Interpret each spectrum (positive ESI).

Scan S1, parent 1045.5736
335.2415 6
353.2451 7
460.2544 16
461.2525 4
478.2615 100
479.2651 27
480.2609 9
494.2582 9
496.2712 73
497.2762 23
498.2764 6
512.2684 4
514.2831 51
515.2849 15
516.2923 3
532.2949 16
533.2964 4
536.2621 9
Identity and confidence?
Best ion formula, uncertain: C52H89N2O15S2+. This ion alone may not settle the call. Confidence 0.65. Observed at 240 s.

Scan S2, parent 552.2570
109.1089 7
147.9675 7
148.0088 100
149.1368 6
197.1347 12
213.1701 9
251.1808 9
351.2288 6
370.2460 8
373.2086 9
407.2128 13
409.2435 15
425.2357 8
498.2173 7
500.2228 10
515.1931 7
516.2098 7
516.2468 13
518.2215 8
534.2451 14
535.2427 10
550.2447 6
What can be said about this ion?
Composition C26H43NNaO8S+; not identified further. This ion alone may not settle the call. Some main peaks are unassigned, so the spectrum may be mixed. Observed at 210 s.

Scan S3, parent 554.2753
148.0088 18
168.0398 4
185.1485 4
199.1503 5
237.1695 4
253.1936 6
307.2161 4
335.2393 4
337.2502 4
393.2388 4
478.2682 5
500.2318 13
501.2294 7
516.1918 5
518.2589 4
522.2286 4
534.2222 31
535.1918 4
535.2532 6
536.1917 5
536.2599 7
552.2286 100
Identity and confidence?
Composition C26H45NNaO8S+; not identified further. A better scan would help confirm this. Some main peaks are unassigned, so the spectrum may be mixed. Observed at 244 s.

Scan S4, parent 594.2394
126.0257 90
147.1161 26 C11H15+
163.1161 18 C8H19OS+
208.0684 37
209.1318 42 C16H17+
213.1661 18 C13H25S+
227.1427 34 C16H19O+
229.1560 24
231.1708 21
241.1629 19 C14H25OS+
245.1560 28 C13H25O2S+
317.2235 25 C24H29+
329.1346 18
333.2183 47 C24H29O+
334.2112 17
335.2353 100 C24H31O+
336.2361 24
351.2321 53
353.2417 95
354.2438 47
460.2585 24
478.2567 23
Best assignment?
Best ion formula, uncertain: C26H44NO10S2+. Class: Steroids and steroid derivatives. Confidence 0.75. Observed at 189 s.
Structure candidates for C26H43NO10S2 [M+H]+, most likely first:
  Taurocholenate sulfate, CC(C=CC(=O)NCCS(=O)(=O)O)C1CCC2C3C(O)CC4CC(OS(=O)(=O)O)CCC4(C)C3CC(O)C12C (37%)
  CC(CCC(=O)NCCS(=O)(=O)O)C1CCC2C3C(O)C=C4CC(OS(=O)(=O)O)CCC4(C)C3CC(O)C12C (12%)
  other (51%)

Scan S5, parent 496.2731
121.1028 12
126.0270 39
157.1037 14 C9H17S+
169.1068 13
183.1183 13 C11H19S+
197.0825 100 C7H17O4S+
197.1351 18 C12H21S+
199.1506 31 C12H23S+
208.0664 34
213.1650 17
225.1308 15
225.1687 25 C14H25S+
227.1417 51 C16H19O+
229.1602 14
235.1491 16
253.1530 11
277.0335 24
317.2191 15
335.2382 47
336.2433 13
337.2396 12
460.2543 15 C26H38NO4S+ (loss of 2 H2O)
Identity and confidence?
Best ion formula, uncertain: C26H42NO6S+. Confidence 0.60. Observed at 171 s.

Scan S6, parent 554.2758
148.0077 100
335.2379 7
375.2272 8
393.2353 13
409.2256 7 C19H37O7S+ (loss of C7H8NNaO)
411.2407 12
427.2474 9
428.2484 5 C22H38NO5S+ (loss of C4H7NaO3)
429.2593 8 C24H38NaO5+ (loss of C2H7NO3S)
482.2325 17
483.2390 7
498.2338 5
500.2466 12
516.2463 5
518.2532 18
534.1842 5
534.2372 9
535.2310 7
536.2660 29 C26H43NNaO7S+ (loss of H2O)
537.2564 9
552.2287 9
554.2724 12 C26H45NNaO8S+ (precursor)
What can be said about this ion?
Likely formula C26H45NO8S ([M+Na]+, ion C26H45NNaO8S+). Class: Steroids and steroid derivatives. Confidence 0.92. Observed at 219 s.
Structure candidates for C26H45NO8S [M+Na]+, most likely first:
  CC(CCC(=O)NCCS(=O)(=O)O)C1C(O)CC2C3C(O)CC4CC(O)CCC4(C)C3CC(O)C21C (in silico) (7%)
  CC(CCC(=O)NCCS(=O)(=O)O)C1CCC2C3C(O)CC4C(O)C(O)CCC4(C)C3CC(O)C12C (5%)
  CC(CCC(=O)NCCS(=O)(=O)O)C1CCC2C3C(O)C(O)C4CC(O)CCC4(C)C3CC(O)C12C (in silico) (5%)
  other (83%)

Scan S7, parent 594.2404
126.0239 40
145.1036 17 C8H17S+
147.1205 16 C8H19S+
199.1501 21 C12H23S+
208.0651 40 C7H14NO4S+
209.1333 19 C16H17+
227.1461 38 C13H23OS+
235.1499 18
245.1500 15
253.1566 26 C18H21O+
307.2429 17
317.2245 40 C24H29+
318.2255 18
325.2495 27 C23H33O+
335.2354 100 C24H31O+
336.2404 23
353.2448 59 C24H33O2+
354.2484 13
423.2198 18
460.2462 24
478.2586 36
479.2577 15
Identity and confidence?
Likely formula C26H43NO10S2 ([M+H]+, ion C26H44NO10S2+). Class: Steroids and steroid derivatives. Confidence 0.72. Observed at 194 s.
Structure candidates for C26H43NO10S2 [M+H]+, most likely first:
  CC(CCC(=O)NCCS(=O)(=O)O)C1CCC2C3C(=O)CC4CC(OS(=O)(=O)O)CCC4(C)C3CC(O)C12C (in silico) (10%)
  other (90%)

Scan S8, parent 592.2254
126.0271 100
187.1513 18 C11H23S+
199.1493 27
208.0683 33
209.1331 17
213.1641 29 C16H21+
227.1447 30
229.1655 16
245.1557 18 C13H25O2S+
305.2274 17
307.2466 24
323.2301 41
327.2357 33
333.2169 26
335.2362 64
351.2308 69
353.2462 77
369.2431 40
433.2011 24
460.2568 20
478.2612 27 C24H41NNaO5S+ (loss of C2H3KO3)
494.2587 29
Which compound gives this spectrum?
Best ion formula, uncertain: C26H44KNNaO8S+. This ion alone may not settle the call. Confidence 0.56. Observed at 202 s.

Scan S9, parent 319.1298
160.0706 6
199.1301 6
200.0912 8 C9H14NO4+ (loss of C7H5NO)
209.1183 6 C12H17O3+ (loss of C4H2N2O2)
210.0954 8
212.0940 17
213.1060 48
214.1129 6
225.0671 9 C13H9N2O2+ (loss of C3H10O3)
226.0755 64
227.0780 9
227.1200 20
229.1005 16
230.1045 10
240.0907 26
241.0977 100 C14H13N2O2+ (loss of C2H6O3)
242.1006 24
255.1159 24
256.0992 39
257.0984 7
283.1107 22
284.1215 10
Best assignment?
Best ion formula, uncertain: C16H19N2O5+. This ion alone may not settle the call. Confidence 0.78. Observed at 200 s.

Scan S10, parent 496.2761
126.0266 37
155.0903 9
157.0975 13
183.1193 9 C11H19S+
197.0815 100 C10H13O4+
199.1501 21 C12H23S+
208.0611 14 C10H10NO4+
209.1329 12 C16H17+
211.1546 9
213.1382 9
217.1601 8
223.1480 8 C17H19+
227.1460 26 C13H23OS+
228.1541 9
234.0800 8 C9H16NO4S+
239.1808 13
253.1579 9 C18H21O+
277.0407 13
317.2179 12
335.2343 27 C24H31O+ (loss of C2H11NO5S)
353.2514 15 C21H37O2S+ (loss of C5H5NO4)
460.2491 15 C26H38NO4S+ (loss of 2 H2O)
Best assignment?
Best ion formula, uncertain: C26H42NO6S+. Class: Steroids and steroid derivatives. A better scan would help confirm this. Confidence 0.86. Observed at 171 s.

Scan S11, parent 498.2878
126.0252 100
143.0888 17 C8H15S+
147.1203 22 C8H19S+
155.0928 15
157.1055 17 C9H17S+
159.1215 30 C9H19S+
199.1457 17
208.0651 68 C7H14NO4S+
211.1449 19
213.1284 15
213.1668 25 C13H25S+
227.1398 28
227.1795 21 C17H23+
235.1442 16
241.1633 21 C14H25OS+
243.1709 15
293.1900 15 C18H29OS+
335.2383 45
337.2081 19
337.2524 31
460.2457 22
462.2669 43 C26H40NO4S+ (loss of 2 H2O)
What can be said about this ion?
Likely formula C26H43NO6S ([M+H]+, ion C26H44NO6S+). Class: Steroids and steroid derivatives. Confidence 0.75. Observed at 216 s.

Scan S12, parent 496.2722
126.0265 73
145.0995 23 C11H13+
147.1188 23 C8H19S+
159.1190 19 C9H19S+
185.1363 22 C11H21S+
197.1368 39 C12H21S+
199.1517 38 C12H23S+
208.0665 31
211.1485 27 C16H19+
213.1639 36 C16H21+
225.1290 37
225.1655 20
227.1441 39
253.1581 19 C18H21O+
307.2413 24 C23H31+ (loss of C3H11NO6S)
317.2228 27 C24H29+ (loss of C2H13NO6S)
335.2343 100 C24H31O+ (loss of C2H11NO5S)
336.2409 28
353.2479 63
354.2480 23 C20H36NO2S+ (loss of C6H6O4)
460.2544 31 C26H38NO4S+ (loss of 2 H2O)
478.2527 39
What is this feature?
Likely CC(CCC(=O)NCCS(=O)(=O)O)C1CCC2C3C(O)CC4CC(=O)CCC4(C)C3CC(O)C12C or a close isomer (C26H43NO7S, [M+H-H2O]+). Class: Steroids and steroid derivatives. Confidence 0.81. Observed at 238 s.
Structure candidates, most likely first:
  CC(CCC(=O)NCCS(=O)(=O)O)C1CCC2C3C(O)CC4CC(=O)CCC4(C)C3CC(O)C12C as [M+H-H2O]+ (19%)
  CC(CCC(=O)NCCS(=O)(=O)O)C1CCC2C3CCC4CC(=O)CCC4(C)C3=CC(O)C12C as [M+H]+ (in silico) (11%)
  other (70%)

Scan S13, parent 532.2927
126.0254 56
159.1182 13
185.1371 13 C11H21S+
197.1335 18 C15H17+
199.1543 14
208.0663 100
223.1445 17
225.1299 16 C13H21OS+
227.1437 24 C16H19O+
288.1226 12 C16H18NO4+
317.2280 15
333.2255 30
334.2244 13 C16H32NO6+ (loss of C10H14O2S)
335.2340 43 C24H31O+ (loss of C2H15NO7S)
336.2379 18
351.2299 30 C24H31O2+ (loss of C2H15NO6S)
353.2414 47
458.2344 13
460.2380 30 C22H38NO7S+ (loss of C4H8O)
476.2434 19
478.2622 57 C26H40NO5S+ (loss of 3 H2O)
479.2601 13
What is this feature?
Likely formula C26H45NO8S ([M+H]+, ion C26H46NO8S+). Confidence 0.92. Observed at 198 s.
Structure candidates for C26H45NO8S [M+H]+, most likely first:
  CC(CCC(=O)NCCS(=O)(=O)O)C1CCC2(O)C3C(O)CC4CC(O)CC(O)C4(C)C3CCC12C (10%)
  CC(CCC(=O)NCCS(=O)(=O)O)C1CCC2C3C(O)CC4C(O)C(O)CCC4(C)C3CC(O)C12C (5%)
  other (85%)

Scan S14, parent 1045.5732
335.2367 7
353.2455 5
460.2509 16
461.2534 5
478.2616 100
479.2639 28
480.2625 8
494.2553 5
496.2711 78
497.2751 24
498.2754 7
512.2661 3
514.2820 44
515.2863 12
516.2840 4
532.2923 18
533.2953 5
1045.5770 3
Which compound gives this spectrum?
Best ion formula, uncertain: C52H89N2O15S2+. This ion alone may not settle the call. Confidence 0.54. Observed at 237 s.

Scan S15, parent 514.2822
126.0243 65
159.1203 19 C9H19S+
197.1322 39 C15H17+
199.1514 21 C12H23S+
208.0661 64
211.1461 20 C16H19+
213.1662 29 C13H25S+
225.1306 17 C13H21OS+
227.1436 22 C16H19O+
243.1387 21
245.1562 18 C13H25O2S+
288.1246 17 C13H22NO4S+
307.2413 58 C23H31+
317.2284 28
325.2511 30 C23H33O+ (loss of C3H11NO6S)
335.2362 89 C24H31O+ (loss of C2H13NO6S)
336.2420 20
353.2470 100
354.2503 23
460.2494 46 C26H38NO4S+ (loss of 3 H2O)
461.2520 16
478.2584 33 C26H40NO5S+ (loss of 2 H2O)
Identity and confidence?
Likely formula C26H43NO7S ([M+H]+, ion C26H44NO7S+). Class: Steroids and steroid derivatives. Confidence 0.75. Observed at 217 s.
Structure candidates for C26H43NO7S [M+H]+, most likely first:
  7-oxo-taurodeoxycholate, CC(CCC(=O)NCCS(=O)(=O)O)C1CCC2C3C(=O)CC4CC(O)CCC4(C)C3CC(O)C12C (11%)
  CC(CCC(=O)NCCS(=O)(=O)O)C1CCC2C3C(=O)C(O)C4CC(O)CCC4(C)C3CCC12C (in silico) (6%)
  other (83%)

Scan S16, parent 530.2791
126.0263 80
183.1189 23 C11H19S+
197.1365 23 C12H21S+
208.0657 100
209.1352 21 C13H21S+
213.1311 20 C12H21OS+
225.1276 28 C16H17O+
227.1438 21 C16H19O+
239.1480 18
291.2064 25
305.2303 27
333.2212 100
334.2265 23
335.2350 26 C24H31O+ (loss of C2H13NO7S)
351.2316 94
352.2337 25
353.2474 23
369.2436 26
458.2349 36 C26H36NO4S+ (loss of H8O4)
460.2430 18
476.2441 40 C26H38NO5S+ (loss of 3 H2O)
494.2545 25 C26H40NO6S+ (loss of 2 H2O)
Annotation?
Likely formula C26H43NO8S ([M+H]+, ion C26H44NO8S+). Class: Steroids and steroid derivatives. Confidence 0.95. Observed at 199 s.
Structure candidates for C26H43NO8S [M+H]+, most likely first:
  CC(C=CC(=O)NCCS(=O)(=O)O)C1CCC2C3C(O)C(O)C4CC(O)CCC4(C)C3CC(O)C12C (10%)
  other (90%)

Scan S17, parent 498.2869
126.0273 100
145.1033 35 C8H17S+
147.1205 28 C8H19S+
157.1050 22 C9H17S+
159.1171 32 C12H15+
161.1333 23 C12H17+
163.1171 28
173.1320 22 C13H17+
185.1338 26
197.1338 30
199.1511 38 C12H23S+
208.0651 71 C7H14NO4S+
213.1649 37
227.1465 29 C13H23OS+
309.2591 23
319.2420 28
335.2377 26
337.2495 49 C24H33O+ (loss of C2H11NO5S)
353.2467 34 C24H33O2+ (loss of C2H11NO4S)
354.2418 25 C23H32NO2+ (loss of C3H12O4S)
355.2636 33
462.2662 52 C26H40NO4S+ (loss of 2 H2O)
Which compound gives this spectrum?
Composition C26H44NO6S+; not identified further. Confidence 0.98. Observed at 225 s.

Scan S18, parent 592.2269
126.0228 51 C2H8NO3S+
199.1500 22 C12H23S+
208.0658 34
209.0934 13
209.1337 86
210.1411 32
211.1490 14
223.1492 12
225.1353 16
227.1457 60
228.1468 14
241.1599 29
293.1915 14
309.2157 16
333.2215 57
334.2175 20 C18H33NNaOS+
351.2276 100
352.2386 32
353.2392 16
458.2372 17
476.2460 42
477.2586 15
Best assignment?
Best ion formula, uncertain: C26H44KNNaO8S+. This ion alone may not settle the call. Confidence 0.61. Observed at 183 s.

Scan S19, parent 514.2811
126.0257 66
157.1038 16 C9H17S+
163.1166 21
171.1198 19 C10H19S+
197.1342 32 C12H21S+
199.1510 28 C12H23S+
208.0649 71 C7H14NO4S+
209.1339 40
225.1245 17
225.1654 17
227.1441 23
235.1485 28 C18H19+
253.1579 26 C18H21O+
288.1181 27
317.2194 21
333.2181 33 C24H29O+ (loss of C2H15NO6S)
335.2381 98
336.2355 20
351.2316 19
353.2445 21 C24H33O2+ (loss of C2H11NO5S)
460.2540 100 C26H38NO4S+ (loss of 3 H2O)
478.2545 43
Identity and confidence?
Likely formula C26H43NO7S ([M+H]+, ion C26H44NO7S+). Class: Steroids and steroid derivatives. A better scan would help confirm this. Confidence 0.76. Observed at 204 s.
Structure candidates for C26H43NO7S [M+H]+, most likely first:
  7-oxo-taurodeoxycholate, CC(CCC(=O)NCCS(=O)(=O)O)C1CCC2C3C(=O)CC4CC(O)CCC4(C)C3CC(O)C12C (12%)
  other (88%)

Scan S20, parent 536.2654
148.0061 100 C4H6NO3S+
149.0067 5
150.0052 4
335.2400 7
375.2301 8
393.2378 10
411.2477 23 C24H36NaO4+ (loss of C2H7NO3S)
412.2523 7
478.2713 3
500.2448 12
501.2477 5
516.2148 4
518.2530 33 C26H41NNaO6S+ (loss of H2O)
519.2618 11
520.2512 3
534.2166 12
536.2610 6 C26H43NNaO7S+ (precursor)
What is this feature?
[M+Na]+ of C26H43NO7S; a weak lead is CC(CCC(=O)NCCS(=O)(=O)O)C1CCC2C3C(O)CC4CC(O)CCC4(C)C3CC(=O)C12C or something close to it. Class: Steroids and steroid derivatives. Confidence 0.61. Observed at 246 s.

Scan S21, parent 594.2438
126.0280 29
145.1087 14
185.1328 13 C14H17+
197.1345 10 C12H21S+
199.1419 16
208.0649 34 C7H14NO4S+
211.1428 16
227.1452 47 C13H23OS+
228.1574 10 C12H22NO3+
241.1600 11
253.1602 25
288.1336 14
311.2403 10 C19H35OS+
317.2297 29
335.2327 100
336.2414 15 C17H38NOS2+
353.2519 36
354.2452 14
460.2521 46
478.2047 10
478.2572 16
479.2650 15
What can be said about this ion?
Best ion formula, uncertain: C26H44NO10S2+. Class: Steroids and steroid derivatives. A better scan would help confirm this. Confidence 0.88. Observed at 170 s.

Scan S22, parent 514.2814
126.0243 52
135.0837 25 C6H15OS+
145.1023 19 C11H13+
147.1186 18 C8H19S+
157.1095 17
187.1109 16 C13H15O+
187.1486 19 C14H19+
208.0605 33 C10H10NO4+
215.1444 16
227.1440 63
229.1595 22
239.1423 16 C17H19O+
245.1573 70 C13H25O2S+
271.1733 20 C15H27O2S+
317.2224 23
335.2357 64 C24H31O+ (loss of C2H13NO6S)
351.2313 18
353.2478 100
354.2497 33
371.2518 39
478.2623 16 C26H40NO5S+ (loss of 2 H2O)
496.2745 19 C26H42NO6S+ (loss of H2O)
Identity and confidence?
[M+H]+ of C26H43NO7S; a weak lead is CC(CCC(=O)NCCS(=O)(=O)O)C1CCC2C3C(O)CC4CC(O)CCC4(C)C3CC(=O)C12C or something close to it. Confidence 0.60. Observed at 211 s.

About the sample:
Source given for the study: animalia
MS platform: maXis
Preparation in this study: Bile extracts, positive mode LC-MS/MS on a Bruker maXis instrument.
Material: bile
Method: positive mode LC-MS/MS, maXis
Project: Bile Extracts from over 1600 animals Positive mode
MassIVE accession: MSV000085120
